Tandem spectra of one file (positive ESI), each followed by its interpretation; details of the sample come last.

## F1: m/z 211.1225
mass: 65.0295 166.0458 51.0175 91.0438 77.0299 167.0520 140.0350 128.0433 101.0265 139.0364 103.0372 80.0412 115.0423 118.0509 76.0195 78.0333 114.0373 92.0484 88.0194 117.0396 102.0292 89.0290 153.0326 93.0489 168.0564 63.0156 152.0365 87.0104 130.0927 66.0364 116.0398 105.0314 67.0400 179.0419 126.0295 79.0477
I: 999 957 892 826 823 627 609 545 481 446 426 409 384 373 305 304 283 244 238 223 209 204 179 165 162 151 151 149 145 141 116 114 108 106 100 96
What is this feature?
Ion formula probably C14H15N2+. A better scan would help confirm this. Much of the strong signal is not assigned to this ion. It comes off at 117 s.

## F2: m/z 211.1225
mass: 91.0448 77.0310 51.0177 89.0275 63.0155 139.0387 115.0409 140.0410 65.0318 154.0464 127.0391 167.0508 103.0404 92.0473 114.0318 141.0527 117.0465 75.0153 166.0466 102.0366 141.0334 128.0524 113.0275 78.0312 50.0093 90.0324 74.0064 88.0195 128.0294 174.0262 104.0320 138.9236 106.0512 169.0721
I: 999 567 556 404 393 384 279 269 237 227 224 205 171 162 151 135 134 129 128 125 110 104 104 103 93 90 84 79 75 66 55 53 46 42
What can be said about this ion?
Ion formula probably C14H15N2+. A better scan would help confirm this. Much of the strong signal is not assigned to this ion. It comes off at 117 s.

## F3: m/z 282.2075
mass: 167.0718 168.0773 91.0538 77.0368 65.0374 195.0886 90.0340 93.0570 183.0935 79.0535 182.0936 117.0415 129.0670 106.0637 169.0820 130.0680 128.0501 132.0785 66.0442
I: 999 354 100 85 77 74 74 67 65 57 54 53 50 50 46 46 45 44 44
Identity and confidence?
Reads as siloxane background ion. A better scan would help confirm this. It comes off at 118 s.

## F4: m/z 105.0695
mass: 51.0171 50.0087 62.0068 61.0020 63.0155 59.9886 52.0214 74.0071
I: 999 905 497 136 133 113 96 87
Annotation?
Ion formula C8H9+; adduct and structure open. Much of the strong signal is not assigned to this ion. It comes off at 119 s.

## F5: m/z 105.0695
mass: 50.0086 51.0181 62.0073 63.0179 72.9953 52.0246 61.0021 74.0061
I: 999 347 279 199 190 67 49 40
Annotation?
Ion formula C8H9+; adduct and structure open. Much of the strong signal is not assigned to this ion. It comes off at 120 s.

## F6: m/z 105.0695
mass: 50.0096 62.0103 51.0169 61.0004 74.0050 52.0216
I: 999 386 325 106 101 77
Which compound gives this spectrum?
Ion formula C8H9+; adduct and structure open. Much of the strong signal is not assigned to this ion. It comes off at 121 s.

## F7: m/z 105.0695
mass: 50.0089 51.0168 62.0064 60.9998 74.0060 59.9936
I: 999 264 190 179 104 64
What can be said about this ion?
Ion formula C8H9+; adduct and structure open. Much of the strong signal is not assigned to this ion. It comes off at 121 s.

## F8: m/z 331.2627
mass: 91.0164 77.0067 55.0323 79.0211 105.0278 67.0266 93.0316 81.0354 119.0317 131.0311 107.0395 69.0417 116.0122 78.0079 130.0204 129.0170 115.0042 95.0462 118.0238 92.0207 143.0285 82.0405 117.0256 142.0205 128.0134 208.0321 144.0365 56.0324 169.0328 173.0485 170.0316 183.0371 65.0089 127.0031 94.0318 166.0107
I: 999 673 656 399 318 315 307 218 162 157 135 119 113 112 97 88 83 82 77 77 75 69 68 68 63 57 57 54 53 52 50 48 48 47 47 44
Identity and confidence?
Ion formula C22H35O2+; adduct and structure open. A better scan would help confirm this. Much of the strong signal is not assigned to this ion. It comes off at 123 s.

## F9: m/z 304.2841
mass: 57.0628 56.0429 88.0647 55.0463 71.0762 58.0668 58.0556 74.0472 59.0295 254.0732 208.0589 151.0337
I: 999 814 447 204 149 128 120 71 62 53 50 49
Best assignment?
Ion formula probably C17H38NO3+. Another ion of the same compound would help confirm this. Much of the strong signal is not assigned to this ion. It comes off at 129 s.

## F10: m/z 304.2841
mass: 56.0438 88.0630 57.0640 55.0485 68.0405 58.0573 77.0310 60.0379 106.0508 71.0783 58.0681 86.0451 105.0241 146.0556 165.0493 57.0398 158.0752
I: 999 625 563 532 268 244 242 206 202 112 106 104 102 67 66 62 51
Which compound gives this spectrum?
Ion formula probably C17H38NO3+. Another ion of the same compound would help confirm this. Much of the strong signal is not assigned to this ion. It comes off at 129 s.

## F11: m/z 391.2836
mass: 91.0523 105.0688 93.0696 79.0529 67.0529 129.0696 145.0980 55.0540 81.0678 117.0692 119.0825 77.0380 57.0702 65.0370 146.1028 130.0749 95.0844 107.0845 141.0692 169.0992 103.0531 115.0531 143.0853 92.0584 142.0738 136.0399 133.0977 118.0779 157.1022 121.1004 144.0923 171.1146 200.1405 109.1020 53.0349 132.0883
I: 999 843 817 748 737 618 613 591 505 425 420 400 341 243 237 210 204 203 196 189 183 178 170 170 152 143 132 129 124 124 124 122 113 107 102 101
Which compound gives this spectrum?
Ion C24H39O4+, likely [M+H]+ of C24H38O4; structure open. It comes off at 131 s.
Annotated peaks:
- 55.0540 = C4H7+
- 57.0702 = C4H9+
- 65.0370 = C5H5+
- 67.0529 = C5H7+
- 77.0380 = C6H5+
- 79.0529 = C6H7+
- 91.0523 = C7H7+
- 93.0696 = C7H9+
- 95.0844 = C7H11+
- 103.0531 = C8H7+
- 105.0688 = C8H9+
- 107.0845 = C8H11+
- 109.1020 = C8H13+
- 115.0531 = C9H7+
- 117.0692 = C9H9+
- 121.1004 = C9H13+
- 129.0696 = C10H9+
- 141.0692 = C11H9+
- 143.0853 = C11H11+
- 157.1022 = C12H13+
- 169.0992 = C13H13+
- 171.1146 = C13H15+

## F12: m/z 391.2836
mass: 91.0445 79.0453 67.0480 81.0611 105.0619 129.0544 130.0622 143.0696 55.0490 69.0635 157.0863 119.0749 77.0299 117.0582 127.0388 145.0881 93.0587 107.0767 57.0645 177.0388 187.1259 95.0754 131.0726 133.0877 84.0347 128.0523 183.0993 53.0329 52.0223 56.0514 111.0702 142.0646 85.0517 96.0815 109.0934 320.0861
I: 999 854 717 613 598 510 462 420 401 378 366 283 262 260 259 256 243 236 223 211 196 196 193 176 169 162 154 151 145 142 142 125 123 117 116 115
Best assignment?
Ion formula C24H39O4+; adduct and structure open. A better scan would help confirm this. Much of the strong signal is not assigned to this ion. It comes off at 131 s.

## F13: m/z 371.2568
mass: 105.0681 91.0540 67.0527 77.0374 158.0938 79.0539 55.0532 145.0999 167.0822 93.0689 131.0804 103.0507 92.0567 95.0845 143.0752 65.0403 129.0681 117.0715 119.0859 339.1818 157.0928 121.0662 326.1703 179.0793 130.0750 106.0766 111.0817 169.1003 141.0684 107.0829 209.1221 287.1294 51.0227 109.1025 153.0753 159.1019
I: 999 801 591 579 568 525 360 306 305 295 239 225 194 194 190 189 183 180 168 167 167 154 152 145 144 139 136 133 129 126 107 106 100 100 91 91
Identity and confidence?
Ion C24H35O3+, likely [M+H]+ of C24H34O3; structure open. It comes off at 134 s.
Annotated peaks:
- 51.0227 = C4H3+
- 55.0532 = C4H7+
- 67.0527 = C5H7+
- 77.0374 = C6H5+
- 79.0539 = C6H7+
- 91.0540 = C7H7+
- 93.0689 = C7H9+
- 95.0845 = C7H11+
- 105.0681 = C8H9+
- 111.0817 = C7H11O+
- 119.0859 = C9H11+
- 129.0681 = C10H9+
- 141.0684 = C11H9+
- 145.0999 = C11H13+
- 159.1019 = C8H15O3+
- 169.1003 = C13H13+
Chance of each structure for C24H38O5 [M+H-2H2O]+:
- Alfaprostol, COC(=O)CCCC=CCC1C(O)CC(O)C1C#CC(O)CCC1CCCCC1: 0.17
- other: 0.83

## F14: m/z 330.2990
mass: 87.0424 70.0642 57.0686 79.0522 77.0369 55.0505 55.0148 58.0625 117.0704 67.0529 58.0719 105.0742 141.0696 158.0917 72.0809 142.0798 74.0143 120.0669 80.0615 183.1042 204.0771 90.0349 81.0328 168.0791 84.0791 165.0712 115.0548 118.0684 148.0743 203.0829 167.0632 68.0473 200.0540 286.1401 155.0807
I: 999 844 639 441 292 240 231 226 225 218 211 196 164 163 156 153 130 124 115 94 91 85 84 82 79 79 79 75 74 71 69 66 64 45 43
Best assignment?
Ion formula probably C19H40NO3+. It comes off at 137 s.
Annotated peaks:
- 57.0686 = C4H9+
- 67.0529 = C5H7+
- 70.0642 = C4H8N+
- 72.0809 = C4H10N+
- 77.0369 = C6H5+
- 81.0328 = C5H5O+
- 84.0791 = C5H10N+
- 87.0424 = C4H7O2+
- 117.0704 = C9H9+
Chance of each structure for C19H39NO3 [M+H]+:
- Penaresidin A, CCC(C)C(O)CCCCCCCCCCC1NC(CO)C1O: 0.10
- other: 0.90

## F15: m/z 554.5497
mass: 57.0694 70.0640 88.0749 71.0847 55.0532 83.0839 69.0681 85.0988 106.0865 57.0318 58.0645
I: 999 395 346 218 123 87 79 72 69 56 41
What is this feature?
Ion formula probably C35H72NO3+. It comes off at 138 s.
Annotated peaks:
- 55.0532 = C4H7+
- 57.0318 = C3H5O+
- 57.0694 = C4H9+
- 69.0681 = C5H9+
- 71.0847 = C5H11+
- 83.0839 = C6H11+

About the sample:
Organism or sample type: Antarctic bacteria
MS platform: Agilent QTOF
Project: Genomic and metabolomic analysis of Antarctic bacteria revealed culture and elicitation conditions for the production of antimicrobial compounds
